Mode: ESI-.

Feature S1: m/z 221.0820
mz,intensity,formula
221.082,22,precursor
160.917,16,
157.884,15,
121.030,34,C7H5O2-
102.930,19,
96.960,18,
71.050,100,C4H7O-
69.034,35,C4H5O-
Assignment: Likely formula C12H14O4 ([M-H]-, ion C12H13O4-). (p = 0.89).
Ranked candidates for C12H14O4 [M-H]-: 0.15 Monobutyl phthalate, CCCCOC(=O)c1ccccc1C(=O)O | 0.04 Diethyl phthalate, CCOC(=O)c1ccccc1C(=O)OCC | 0.81 not listed

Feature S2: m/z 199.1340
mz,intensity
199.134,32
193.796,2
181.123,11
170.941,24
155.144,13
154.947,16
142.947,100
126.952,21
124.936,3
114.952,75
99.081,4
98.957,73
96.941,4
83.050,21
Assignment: Tentative composition C11H19O3-. Some main peaks are unassigned, so the spectrum may be mixed.

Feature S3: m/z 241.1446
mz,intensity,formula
241.145,19,precursor
223.134,14,C13H19O3- (H2O lost)
197.154,17,C12H21O2- (CO2 lost)
179.144,100,C12H19O- (CH2O3 lost)
129.056,3,
127.113,3,
112.053,3,
111.045,3,
109.066,3,
69.034,4,
59.013,3,
Assignment: A weak lead: FA 13:2;O2, C13H22O4, [M-H]-. (p = 0.57).

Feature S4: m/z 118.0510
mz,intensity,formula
100.926,11,
74.025,100,C2H4NO2- glycinate
72.008,8,C2H2NO2- (C2H6O lost)
70.092,7,
65.012,5,
64.913,4,
59.014,21,C2H3O2- acetate or sugar cross-ring ion
Assignment: Likely threonine, CC(O)C(N)C(=O)O (C4H9NO3, [M-H]-). Likely class: Carboxylic acids and derivatives. (p = 0.89).
Ranked candidates for C4H9NO3 [M-H]-: 0.89 threonine, CC(O)C(N)C(=O)O | 0.11 not listed

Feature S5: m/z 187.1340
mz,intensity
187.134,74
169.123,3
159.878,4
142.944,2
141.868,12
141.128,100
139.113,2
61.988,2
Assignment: Neutral losses: CH2O2 to 141.128. Fragments with one fitting formula: 141.128 C9H17O-. Tentative formulas, best first: C10H19O3- 0.94. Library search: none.

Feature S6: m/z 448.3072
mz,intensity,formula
448.307,69,precursor
386.306,3,
74.024,100,C2H4NO2-
68.934,3,
68.928,8,
Assignment: [M-H]- of C26H43NO5; probably Glycoursodeoxycholic acid, CC(CCC(=O)NCC(=O)O)C1CCC2C3C(O)CC4CC(O)CCC4(C)C3CCC12C or a near isomer. Likely class: Steroids and steroid derivatives. (p = 0.84).
Ranked candidates for C26H43NO5 [M-H]-: 0.30 glycodeoxycholic acid, CC(CCC(=O)NCC(=O)O)C1CCC2C3CCC4CC(O)CCC4(C)C3CC(O)C12C | 0.17 Glycoursodeoxycholic acid, CC(CCC(=O)NCC(=O)O)C1CCC2C3C(O)CC4CC(O)CCC4(C)C3CCC12C | 0.15 Glycohyodeoxycholic acid, CC(CCC(=O)NCC(=O)O)C1CCC2C3CC(O)C4CC(O)CCC4(C)C3CCC12C | 0.38 not listed

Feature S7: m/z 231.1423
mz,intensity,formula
231.142,100,precursor
215.111,24,C11H19O2S- (CH4 lost)
213.132,11,C12H21OS- (H2O lost)
187.941,2,
187.152,4,C11H23S- (CO2 lost)
186.934,1,
175.941,2,
171.120,1,C10H19S- (C2H4O2 lost)
168.829,1,
142.944,2,
132.867,8,
129.936,2,
115.018,1,
100.934,1,
99.925,1,
96.960,1,
93.001,1,C2H5O2S-
91.022,15,C3H7OS-
84.938,1,
79.957,1,
74.991,1,
69.094,8,
Assignment: Tentative composition C12H23O2S-. (p = 0.66).

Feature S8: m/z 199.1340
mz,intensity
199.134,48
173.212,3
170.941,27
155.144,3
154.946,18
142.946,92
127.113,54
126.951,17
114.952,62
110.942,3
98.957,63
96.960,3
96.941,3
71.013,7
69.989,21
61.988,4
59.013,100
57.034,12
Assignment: Tentative composition C11H19O3-. Some main peaks are unassigned, so the spectrum may be mixed.

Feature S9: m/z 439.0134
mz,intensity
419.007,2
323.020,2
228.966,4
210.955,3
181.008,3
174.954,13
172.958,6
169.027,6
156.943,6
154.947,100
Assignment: Likely inorganic or metal-containing ion. (p = 0.80).

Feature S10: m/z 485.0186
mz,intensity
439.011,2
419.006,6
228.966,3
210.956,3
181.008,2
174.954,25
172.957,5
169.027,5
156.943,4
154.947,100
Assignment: Likely inorganic or metal-containing ion. (p = 0.80).

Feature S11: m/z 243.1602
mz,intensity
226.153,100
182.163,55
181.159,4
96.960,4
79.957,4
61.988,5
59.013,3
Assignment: Likely formula C13H24O4 ([M-H]-, ion C13H23O4-). Some main peaks are unassigned, so the spectrum may be mixed.

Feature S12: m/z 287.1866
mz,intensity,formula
287.190,3,
269.213,2,
269.177,5,
253.181,3,
251.166,17,C15H23O3- (2 H2O lost)
227.201,4,
225.185,8,C14H25O2- (CH2O3 lost)
188.930,7,
183.847,6,
144.981,3,
141.055,2,
129.055,3,
129.019,3,
96.960,6,
71.050,7,C4H7O-
59.013,100,C2H3O2-
57.034,4,C3H5O-
Assignment: Tentative composition C15H27O5-. (p = 0.58).

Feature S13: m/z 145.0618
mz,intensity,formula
145.061,4,precursor
128.035,40,C5H6NO3- (NH3 lost)
127.051,15,C5H7N2O2- (H2O lost)
109.041,7,C5H5N2O- (2 H2O lost)
102.056,100,C4H8NO2- (HNCO lost)
84.045,8,C4H6NO- (CH3NO2 lost)
74.024,6,C2H4NO2- glycinate
70.035,5,
Assignment: Likely Glutamine, NC(=O)CCC(N)C(=O)O (C5H10N2O3, [M-H]-). Likely class: Carboxylic acids and derivatives. (p = 0.90).
Ranked candidates for C5H10N2O3 [M-H]-: 0.90 Glutamine, NC(=O)CCC(N)C(=O)O | 0.10 not listed

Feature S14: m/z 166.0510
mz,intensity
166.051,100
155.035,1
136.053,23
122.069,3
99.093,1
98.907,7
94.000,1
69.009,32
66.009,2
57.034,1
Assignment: Likely formula C8H9NO3 ([M-H]-, ion C8H8NO3-).

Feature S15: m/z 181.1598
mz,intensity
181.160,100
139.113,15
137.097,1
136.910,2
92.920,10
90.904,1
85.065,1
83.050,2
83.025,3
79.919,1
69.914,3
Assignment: Likely formula C12H22O ([M-H]-, ion C12H21O-).

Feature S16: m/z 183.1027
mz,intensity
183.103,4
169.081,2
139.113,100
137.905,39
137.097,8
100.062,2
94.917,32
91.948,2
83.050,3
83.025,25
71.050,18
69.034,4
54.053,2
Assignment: Neutral losses: CO2 to 139.113. Fragments with one fitting formula: 139.113 C9H15O-, 137.097 C9H13O-, 71.050 C4H7O-. No formula scored well. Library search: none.

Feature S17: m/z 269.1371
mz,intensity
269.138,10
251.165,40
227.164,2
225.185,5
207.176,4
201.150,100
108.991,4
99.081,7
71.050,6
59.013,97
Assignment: Fragments with one fitting formula: 71.050 C4H7O-, 59.013 C2H3O2-. No formula scored well. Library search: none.

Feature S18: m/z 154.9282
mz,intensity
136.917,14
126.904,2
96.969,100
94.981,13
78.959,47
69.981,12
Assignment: Likely inorganic or metal-containing ion. (p = 0.80).

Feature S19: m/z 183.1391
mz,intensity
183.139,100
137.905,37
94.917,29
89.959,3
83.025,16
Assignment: Composition C11H19O2-; not identified further.

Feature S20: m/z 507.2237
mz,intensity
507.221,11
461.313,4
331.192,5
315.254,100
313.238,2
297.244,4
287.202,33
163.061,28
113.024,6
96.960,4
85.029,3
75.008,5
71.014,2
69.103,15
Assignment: Tentative composition C26H35O10-. Some main peaks are unassigned, so the spectrum may be mixed.

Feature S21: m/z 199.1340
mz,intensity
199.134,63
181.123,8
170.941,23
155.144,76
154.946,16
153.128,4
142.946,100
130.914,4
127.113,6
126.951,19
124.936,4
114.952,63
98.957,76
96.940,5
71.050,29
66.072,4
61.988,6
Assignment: Tentative composition C11H19O3-. Some main peaks are unassigned, so the spectrum may be mixed.

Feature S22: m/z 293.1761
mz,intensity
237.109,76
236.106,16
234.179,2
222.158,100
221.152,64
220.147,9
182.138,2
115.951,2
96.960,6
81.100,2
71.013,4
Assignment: Likely formula C17H26O4 ([M-H]-, ion C17H25O4-). Some main peaks are unassigned, so the spectrum may be mixed.
